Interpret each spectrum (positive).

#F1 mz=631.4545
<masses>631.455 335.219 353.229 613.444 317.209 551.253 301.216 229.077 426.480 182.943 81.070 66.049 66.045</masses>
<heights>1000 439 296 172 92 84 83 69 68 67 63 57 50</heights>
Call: Precursor loses H2O to 613.444. Tentative composition C36H64NaO7+. Confidence 0.73. Eluted at 455 s.

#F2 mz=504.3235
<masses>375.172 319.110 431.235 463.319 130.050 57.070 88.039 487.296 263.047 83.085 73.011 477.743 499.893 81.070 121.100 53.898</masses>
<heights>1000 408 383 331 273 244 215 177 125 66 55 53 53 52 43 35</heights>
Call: Precursor loses NH3 to 487.296. Fragment formulas: 375.172 C21H28O4P+, 319.110 C17H20O4P+. Tentatively CC(C)(C)c1cc2c(c(C(C)(C)C)c1)OP(=O)(O)Oc1c(cc(C(C)(C)C)cc1C(C)(C)C)C2 (C29H43O4P, [M+NH4]+). Confidence 0.59. Eluted at 442 s.
Ranked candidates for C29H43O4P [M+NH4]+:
- CC(C)(C)c1cc2c(c(C(C)(C)C)c1)OP(=O)(O)Oc1c(cc(C(C)(C)C)cc1C(C)(C)C)C2 (0.59)
- something else (0.41)

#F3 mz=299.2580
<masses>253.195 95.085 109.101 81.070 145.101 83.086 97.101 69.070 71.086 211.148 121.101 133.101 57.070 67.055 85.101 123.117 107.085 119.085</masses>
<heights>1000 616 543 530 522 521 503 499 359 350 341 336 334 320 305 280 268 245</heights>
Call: The ion is C18H35O3+. Confidence 1.00. Eluted at 427 s.
Ranked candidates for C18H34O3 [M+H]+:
- FA 18:1+1O, CCCCCCCCC1OC1CCCCCCCC(=O)O (0.11)
- 10-Oxooctadecanoic acid, CCCCCCCCC(=O)CCCCCCCCC(=O)O (0.04)
- something else (0.85)

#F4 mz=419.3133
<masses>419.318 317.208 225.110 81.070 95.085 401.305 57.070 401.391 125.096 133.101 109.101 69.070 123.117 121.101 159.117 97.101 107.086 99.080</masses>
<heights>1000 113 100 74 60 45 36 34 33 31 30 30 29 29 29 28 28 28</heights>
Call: By mass alone: 133.101 C10H13+, 125.096 C8H13O+, 123.117 C9H15+, 109.101 C8H13+, 95.085 C7H11+, 81.070 C6H9+, 69.070 C5H9+, 57.070 C4H9+. Ranked ion formulas (unconfirmed): C24H44NaO4+, score 0.24. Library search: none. Eluted at 452 s.

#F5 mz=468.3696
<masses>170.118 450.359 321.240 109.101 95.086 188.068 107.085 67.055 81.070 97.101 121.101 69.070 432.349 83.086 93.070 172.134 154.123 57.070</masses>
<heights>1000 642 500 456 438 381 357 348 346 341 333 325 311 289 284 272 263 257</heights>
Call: Precursor loses H2O to 450.359, 2 H2O to 432.349. By mass alone: 170.118 C9H16NO2+, 109.101 C8H13+, 107.085 C8H11+, 97.101 C7H13+, 95.086 C7H11+, 81.070 C6H9+, 69.070 C5H9+, 67.055 C5H7+. No confident formula. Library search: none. Eluted at 435 s.

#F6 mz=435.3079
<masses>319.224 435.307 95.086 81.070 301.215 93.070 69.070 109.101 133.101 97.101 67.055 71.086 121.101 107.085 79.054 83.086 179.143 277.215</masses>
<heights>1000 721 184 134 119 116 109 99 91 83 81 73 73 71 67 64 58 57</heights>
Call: Main product ions: 319.224 C18H32NaO3+, 301.215 C18H30NaO2+, 95.086 C7H11+, 93.070 C7H9+, 81.070 C6H9+, 69.070 C5H9+. Tentative composition C24H44NaO5+. Confidence 0.70. Eluted at 445 s.

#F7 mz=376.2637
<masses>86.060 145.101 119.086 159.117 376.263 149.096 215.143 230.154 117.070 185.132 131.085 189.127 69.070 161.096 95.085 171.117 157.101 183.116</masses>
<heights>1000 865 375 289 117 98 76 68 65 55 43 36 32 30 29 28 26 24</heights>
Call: Tentative composition C26H34NO+. Confidence 0.58. Eluted at 444 s.

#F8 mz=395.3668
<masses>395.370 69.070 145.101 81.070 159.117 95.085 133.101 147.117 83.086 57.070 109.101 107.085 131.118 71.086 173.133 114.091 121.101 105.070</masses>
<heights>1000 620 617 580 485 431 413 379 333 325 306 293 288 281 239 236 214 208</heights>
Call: By mass alone: 159.117 C12H15+, 147.117 C11H15+, 145.101 C11H13+, 133.101 C10H13+, 95.085 C7H11+, 83.086 C6H11+, 81.070 C6H9+, 69.070 C5H9+. No confident formula. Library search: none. Eluted at 455 s.

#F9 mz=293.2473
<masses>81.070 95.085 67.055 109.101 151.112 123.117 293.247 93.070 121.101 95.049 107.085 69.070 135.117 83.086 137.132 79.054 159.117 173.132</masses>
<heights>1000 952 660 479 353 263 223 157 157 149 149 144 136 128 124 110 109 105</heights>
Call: Main product ions: 109.101 C8H13+, 95.085 C7H11+, 81.070 C6H9+, 67.055 C5H7+. Tentatively the lipid FA 18:3 methyl ester (C19H32O2, [M+H]+). Confidence 0.59. Eluted at 438 s.

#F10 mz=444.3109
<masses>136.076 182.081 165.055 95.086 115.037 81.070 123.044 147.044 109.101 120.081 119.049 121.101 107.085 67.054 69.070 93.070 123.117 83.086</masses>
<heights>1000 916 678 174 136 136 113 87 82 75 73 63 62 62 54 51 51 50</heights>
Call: Tentatively the lipid FA 18:2 amide of tyrosine (C27H41NO4, [M+H]+). Confidence 0.58. Eluted at 428 s.

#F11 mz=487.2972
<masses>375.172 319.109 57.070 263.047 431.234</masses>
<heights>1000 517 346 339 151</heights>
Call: Precursor loses C4H8 to 431.234. Tentatively CC(C)(C)c1cc2c(c(C(C)(C)C)c1)OP(=O)(O)Oc1c(cc(C(C)(C)C)cc1C(C)(C)C)C2 (C29H43O4P, [M+H]+). Class: Organic phosphoric acids and derivatives. Confidence 0.54. Eluted at 439 s.
Ranked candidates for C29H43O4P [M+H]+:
- CC(C)(C)c1cc2c(c(C(C)(C)C)c1)OP(=O)(O)Oc1c(cc(C(C)(C)C)cc1C(C)(C)C)C2 (0.54)
- CC(C)(C)c1ccc2c(C(C)(C)C)c1Cc1c(C(C)(C)C)ccc(c1C(C)(C)C)OP(=O)(O)O2 (0.04)
- COP1(=O)Oc2c(cc(C(C)(C)C)cc2C(C)(C)C)-c2cc(C(C)(C)C)cc(C(C)(C)C)c2O1 (0.04)
- CC(C)(C)c1cc2c(c(C(C)(C)C)c1)Cc1c(cc(C(C)(C)C)cc1C(C)(C)C)OP(=O)(O)O2 (0.04)
- something else (0.34)

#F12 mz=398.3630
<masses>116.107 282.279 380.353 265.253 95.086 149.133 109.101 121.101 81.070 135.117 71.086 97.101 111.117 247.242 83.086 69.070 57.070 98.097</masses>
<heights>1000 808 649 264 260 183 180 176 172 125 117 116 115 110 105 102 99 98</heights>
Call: Precursor loses H2O to 380.353. Main product ions: 380.353 C24H46NO2+, 282.279 C18H36NO+, 265.253 C18H33O+, 116.107 C6H14NO+. Tentatively the lipid Cer 24:1;O2 (C24H47NO3, [M+H]+). Confidence 0.50. Eluted at 456 s.

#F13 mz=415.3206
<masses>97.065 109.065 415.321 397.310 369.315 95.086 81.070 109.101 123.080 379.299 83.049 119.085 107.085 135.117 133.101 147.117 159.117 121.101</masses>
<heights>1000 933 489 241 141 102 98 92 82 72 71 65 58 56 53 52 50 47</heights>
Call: Precursor loses H2O to 397.310, CH2O2 to 369.315. Assigned ions: 397.310 C27H41O2+, 369.315 C26H41O+, 109.065 C7H9O+, 97.065 C6H9O+, 95.086 C7H11+, 81.070 C6H9+. [M+H]+ of C27H42O3; a weak lead is Delta4-dafachronate, CC(CCCC(C)C1CCC2C3CCC4=CC(=O)CCC4(C)C3CCC12C)C(=O)O or something close to it. Class: Steroids and steroid derivatives. Confidence 0.51. Eluted at 456 s.
Ranked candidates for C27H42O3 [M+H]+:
- Delta4-dafachronate, CC(CCCC(C)C1CCC2C3CCC4=CC(=O)CCC4(C)C3CCC12C)C(=O)O (0.35)
- CC(C)CCCC(C(=O)O)C1CCC2C3CCC4=CC(=O)CCC4(C)C3CCC12C (in silico) (0.05)
- something else (0.60)

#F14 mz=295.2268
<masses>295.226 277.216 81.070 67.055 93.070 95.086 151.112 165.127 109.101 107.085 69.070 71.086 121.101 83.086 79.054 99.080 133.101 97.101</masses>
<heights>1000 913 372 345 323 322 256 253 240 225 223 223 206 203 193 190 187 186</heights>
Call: Precursor loses H2O to 277.216. Fragment formulas: 277.216 C18H29O2+, 93.070 C7H9+, 81.070 C6H9+, 67.055 C5H7+. Tentatively the lipid FA 18:3;O (C18H30O3, [M+H]+). Confidence 0.55. Eluted at 424 s.

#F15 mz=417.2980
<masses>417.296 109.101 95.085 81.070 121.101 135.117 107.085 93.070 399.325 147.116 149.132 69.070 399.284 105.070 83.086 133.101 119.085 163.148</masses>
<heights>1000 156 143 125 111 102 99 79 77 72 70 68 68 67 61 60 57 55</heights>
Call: C24H42NaO4+; most likely C24H42O4 as [M+Na]+. No structure assigned. Confidence 0.74. Eluted at 426 s.

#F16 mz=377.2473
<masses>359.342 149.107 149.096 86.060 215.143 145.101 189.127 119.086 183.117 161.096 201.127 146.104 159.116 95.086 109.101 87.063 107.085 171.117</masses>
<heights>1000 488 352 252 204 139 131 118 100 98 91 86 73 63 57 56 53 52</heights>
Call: By mass alone: 159.116 C12H15+, 149.107 C9H13N2+, 149.096 C10H13O+, 145.101 C11H13+, 119.086 C9H11+, 109.101 C8H13+, 95.086 C7H11+, 86.060 C4H8NO+. No confident formula. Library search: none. Eluted at 446 s.

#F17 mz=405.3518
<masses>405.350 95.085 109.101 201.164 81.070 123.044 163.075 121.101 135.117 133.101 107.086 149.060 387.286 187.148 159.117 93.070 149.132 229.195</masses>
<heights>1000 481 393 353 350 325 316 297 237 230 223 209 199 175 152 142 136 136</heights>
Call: Assigned ions: 109.101 C8H13+, 95.085 C7H11+. Tentative composition C30H45+. Confidence 0.55. Eluted at 431 s.

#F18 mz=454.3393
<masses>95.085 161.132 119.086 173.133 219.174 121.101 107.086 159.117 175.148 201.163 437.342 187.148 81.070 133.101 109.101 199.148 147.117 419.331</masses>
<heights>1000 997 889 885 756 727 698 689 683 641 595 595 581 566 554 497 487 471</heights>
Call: The ion is C30H45O3+. The selected precursor is its M+1 isotope peak. Confidence 0.95. Eluted at 429 s.

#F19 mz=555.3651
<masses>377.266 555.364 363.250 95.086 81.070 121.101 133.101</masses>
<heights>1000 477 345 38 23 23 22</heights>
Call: Tentative composition C32H52NaO6+. A better scan would help confirm this. Confidence 0.75. Eluted at 438 s.

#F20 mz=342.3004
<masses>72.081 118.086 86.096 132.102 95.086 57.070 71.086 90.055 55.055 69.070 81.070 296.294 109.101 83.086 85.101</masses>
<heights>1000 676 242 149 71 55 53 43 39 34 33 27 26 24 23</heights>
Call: [M+H]+ of C20H39NO3; a weak lead is 2-(pentadecanoylamino)pentanoic acid, CCCCCCCCCCCCCCC(=O)NC(CCC)C(=O)O or something close to it. Confidence 0.52. Eluted at 455 s.
Ranked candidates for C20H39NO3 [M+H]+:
- 2-(pentadecanoylamino)pentanoic acid, CCCCCCCCCCCCCCC(=O)NC(CCC)C(=O)O (0.35)
- something else (0.65)

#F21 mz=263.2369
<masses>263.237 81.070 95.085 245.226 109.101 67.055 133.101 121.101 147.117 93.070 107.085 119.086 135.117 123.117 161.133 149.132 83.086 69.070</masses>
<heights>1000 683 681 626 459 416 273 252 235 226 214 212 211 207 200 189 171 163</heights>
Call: Precursor loses H2O to 245.226. The ion is C18H31O+. Confidence 1.00. Eluted at 453 s.

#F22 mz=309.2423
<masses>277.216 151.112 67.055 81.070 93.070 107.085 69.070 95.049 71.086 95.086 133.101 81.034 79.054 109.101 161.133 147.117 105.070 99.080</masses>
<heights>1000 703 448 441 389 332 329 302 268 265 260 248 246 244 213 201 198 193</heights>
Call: Precursor loses CH4O to 277.216. Fragment formulas: 277.216 C18H29O2+, 151.112 C10H15O+. Tentatively the lipid FA 18:3;O methyl ester (C19H32O3, [M+H]+). Confidence 0.63. Eluted at 456 s.

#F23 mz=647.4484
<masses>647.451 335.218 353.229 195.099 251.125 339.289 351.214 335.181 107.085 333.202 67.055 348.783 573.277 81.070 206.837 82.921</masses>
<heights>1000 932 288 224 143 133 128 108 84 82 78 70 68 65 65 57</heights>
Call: Peaks explained: 353.229 C18H34NaO5+, 335.218 C18H32NaO4+, 195.099 C9H16NaO3+. Tentative composition C36H64NaO8+. Confidence 0.54. Eluted at 436 s.

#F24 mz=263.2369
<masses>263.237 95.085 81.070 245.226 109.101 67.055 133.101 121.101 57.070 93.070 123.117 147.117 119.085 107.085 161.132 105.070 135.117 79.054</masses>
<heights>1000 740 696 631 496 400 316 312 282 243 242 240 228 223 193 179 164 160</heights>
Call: Precursor loses H2O to 245.226. Assigned ions: 95.085 C7H11+, 81.070 C6H9+. The ion is C18H31O+. Confidence 1.00. Eluted at 429 s.

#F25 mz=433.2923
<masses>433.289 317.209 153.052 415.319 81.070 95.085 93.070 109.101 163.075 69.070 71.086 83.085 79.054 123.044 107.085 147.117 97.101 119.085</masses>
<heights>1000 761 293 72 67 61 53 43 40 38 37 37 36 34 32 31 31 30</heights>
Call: By mass alone: 109.101 C8H13+, 95.085 C7H11+, 93.070 C7H9+, 81.070 C6H9+, 69.070 C5H9+. Ranked ion formulas (unconfirmed): C24H42NaO5+, score 0.16. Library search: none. Eluted at 462 s.

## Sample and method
Source given for the study: environmental samples
MS platform: Q Exactive
Method: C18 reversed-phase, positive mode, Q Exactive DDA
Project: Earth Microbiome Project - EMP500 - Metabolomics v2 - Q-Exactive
